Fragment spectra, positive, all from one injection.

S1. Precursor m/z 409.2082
++++ (50-100%)	136.076 [C8H10NO+] / 250.119 [C12H16N3O3+]
+++ (15-50%)	85.040 [C3H5N2O+] / 146.060 [C9H8NO+] / 233.092 [C12H13N2O3+] / 278.114 [C13H16N3O4+]
++ (4-15%)	86.097 [C5H12N+] / 124.039 [C6H6NO2+] / 188.070 [C11H10NO2+] / 191.081 [C10H11N2O2+] / 216.066 [C12H10NO3+] / 269.084 / 295.164 / 391.199 [C19H27N4O5+ (loss of H2O)]
Annotation: [M+H]+ of C19H28N4O6; a weak lead is Asn-Tyr-Ile, CCC(C)C(NC(=O)C(Cc1ccc(O)cc1)NC(=O)C(N)CC(N)=O)C(=O)O or something close to it. Estimated probability 0.52. tR 137 s.
Chance of each structure for C19H28N4O6 [M+H]+: Asn-Tyr-Leu, CC(C)CC(NC(=O)C(Cc1ccc(O)cc1)NC(=O)C(N)CC(N)=O)C(=O)O 7%; Asn-Tyr-Ile, CCC(C)C(NC(=O)C(Cc1ccc(O)cc1)NC(=O)C(N)CC(N)=O)C(=O)O 4%; something else 89%

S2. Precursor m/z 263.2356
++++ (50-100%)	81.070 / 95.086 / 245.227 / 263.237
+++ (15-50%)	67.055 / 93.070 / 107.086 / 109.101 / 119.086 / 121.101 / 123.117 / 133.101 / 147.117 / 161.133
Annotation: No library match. No confident formula. Low-mass fragments fit 161.133 C12H17+, 147.117 C11H15+, 133.101 C10H13+, 123.117 C9H15+, 121.101 C9H13+, 119.086 C9H11+, 109.101 C8H13+, 107.086 C8H11+, 95.086 C7H11+, 93.070 C7H9+, 81.070 C6H9+, 67.055 C5H7+. tR 294 s.

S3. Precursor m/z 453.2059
++++ (50-100%)	326.178 [C17H28NO3S+]
+++ (15-50%)	368.188 [C19H30NO4S+ (loss of C3H3NO2)]
++ (4-15%)	81.070 [C6H9+] / 83.086 [C6H11+] / 95.086 [C7H11+] / 107.085 [C8H11+] / 109.101 [C8H13+] / 163.112 [C11H15O+] / 227.129 [C12H19O4+] / 298.147 [C15H24NO3S+] / 344.188 [C17H30NO4S+] / 350.178 [C19H28NO3S+] / 386.200 [C19H32NO5S+ (loss of C3HNO)] / 400.178 [C19H30NO6S+ (loss of C3H3N)]
Annotation: Best ion formula, uncertain: C22H33N2O6S+. Estimated probability 0.55. tR 316 s.

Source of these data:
Source: Homo sapiens
MS platform: Q Exactive
Preparation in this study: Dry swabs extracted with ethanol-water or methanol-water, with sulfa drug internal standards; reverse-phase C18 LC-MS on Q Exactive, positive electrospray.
Study design: Swab samples from skin, nasal cavity, saliva and stool of a single patient with a Staphylococcus aureus device infection were profiled by untargeted metabolomics during bacteriophage therapy added to antibiotics. The design follows the patient over time to see whether metabolite profiles change during therapy.
This injection: clinical group: Staphylococcus aureus device infection; time: day 34; material: saliva swab; extract: methanol-water (4:1); method: C18 reverse phase, positive ESI, Q Exactive; treatment: bacteriophage therapy with antibiotics
Dataset: Bacteriophage
MassIVE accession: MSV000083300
